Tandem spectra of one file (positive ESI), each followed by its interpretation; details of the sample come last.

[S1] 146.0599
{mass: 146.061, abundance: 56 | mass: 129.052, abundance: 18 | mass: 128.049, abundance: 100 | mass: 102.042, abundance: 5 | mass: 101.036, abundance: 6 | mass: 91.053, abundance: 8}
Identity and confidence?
Losses from the precursor: H2O to 128.049. Composition C9H8NO+; not identified further. This scan alone may not settle the call. Estimated probability 0.98. Eluted at 3.1 min.

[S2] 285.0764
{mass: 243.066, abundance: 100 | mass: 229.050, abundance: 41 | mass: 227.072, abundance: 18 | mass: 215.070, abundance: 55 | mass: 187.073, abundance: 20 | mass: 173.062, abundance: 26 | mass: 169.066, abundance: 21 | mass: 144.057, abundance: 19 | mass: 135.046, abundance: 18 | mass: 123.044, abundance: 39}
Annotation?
Losses from the precursor: C2H2O to 243.066. Tentative composition C16H13O5+. Eluted at 3.2 min.

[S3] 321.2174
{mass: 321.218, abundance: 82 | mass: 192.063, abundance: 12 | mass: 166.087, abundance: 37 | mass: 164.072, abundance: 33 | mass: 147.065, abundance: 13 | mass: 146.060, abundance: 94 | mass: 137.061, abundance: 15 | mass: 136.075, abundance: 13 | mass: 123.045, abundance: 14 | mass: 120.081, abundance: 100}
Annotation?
Likely formula C18H28N2O3 ([M+H]+, ion C18H29N2O3+). This scan alone may not settle the call. Estimated probability 0.78. Eluted at 3.2 min.

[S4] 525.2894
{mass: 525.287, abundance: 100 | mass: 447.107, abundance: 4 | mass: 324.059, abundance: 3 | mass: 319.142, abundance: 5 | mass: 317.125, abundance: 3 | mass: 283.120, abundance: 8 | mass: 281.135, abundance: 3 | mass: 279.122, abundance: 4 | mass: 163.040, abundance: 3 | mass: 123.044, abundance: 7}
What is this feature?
No confident formula. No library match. Eluted at 3.3 min.

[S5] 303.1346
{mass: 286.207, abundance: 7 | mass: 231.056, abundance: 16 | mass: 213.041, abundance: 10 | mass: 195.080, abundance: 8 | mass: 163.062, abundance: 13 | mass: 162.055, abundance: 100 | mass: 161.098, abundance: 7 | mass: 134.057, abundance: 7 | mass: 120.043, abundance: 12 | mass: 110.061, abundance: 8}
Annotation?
Likely formula C16H18N2O4 ([M+H]+, ion C16H19N2O4+). This scan alone may not settle the call. Estimated probability 0.71. Eluted at 3.1 min.

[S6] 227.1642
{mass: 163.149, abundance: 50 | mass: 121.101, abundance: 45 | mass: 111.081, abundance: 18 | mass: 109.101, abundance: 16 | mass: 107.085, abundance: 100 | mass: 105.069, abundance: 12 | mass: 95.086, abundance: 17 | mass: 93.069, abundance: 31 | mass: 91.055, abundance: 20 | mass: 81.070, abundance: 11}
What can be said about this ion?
Losses from the precursor: CH2O2 + H2O to 163.149. Likely formula C13H22O3 ([M+H]+, ion C13H23O3+). Estimated probability 0.77. Eluted at 3.2 min.

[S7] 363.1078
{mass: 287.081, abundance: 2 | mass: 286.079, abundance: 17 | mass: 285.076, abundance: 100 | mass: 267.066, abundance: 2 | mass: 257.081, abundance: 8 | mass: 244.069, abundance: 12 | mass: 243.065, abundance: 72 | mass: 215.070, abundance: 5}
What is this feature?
Likely formula C18H18O8 ([M+H]+, ion C18H19O8+). Estimated probability 0.86. Eluted at 3.2 min.

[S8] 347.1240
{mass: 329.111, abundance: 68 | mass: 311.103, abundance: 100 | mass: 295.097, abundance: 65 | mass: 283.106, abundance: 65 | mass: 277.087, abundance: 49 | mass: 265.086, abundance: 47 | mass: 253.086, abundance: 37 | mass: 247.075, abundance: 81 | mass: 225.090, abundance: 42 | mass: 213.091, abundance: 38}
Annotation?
Losses from the precursor: 2 H2O to 311.103. Composition C17H19N2O6+; not identified further. This scan alone may not settle the call. Eluted at 3.5 min.

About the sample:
Organism or sample type: Ceratotherium simum simum
Instrument: maXis
Study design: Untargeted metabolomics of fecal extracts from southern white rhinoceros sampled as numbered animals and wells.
This injection: method: C18 RP-UHPLC, positive mode, Bruker maXis Impact; extract: methanol; material: feces
Data set: SD Zoo - TheWilds - Maxis
Tags: Rhino, fecal
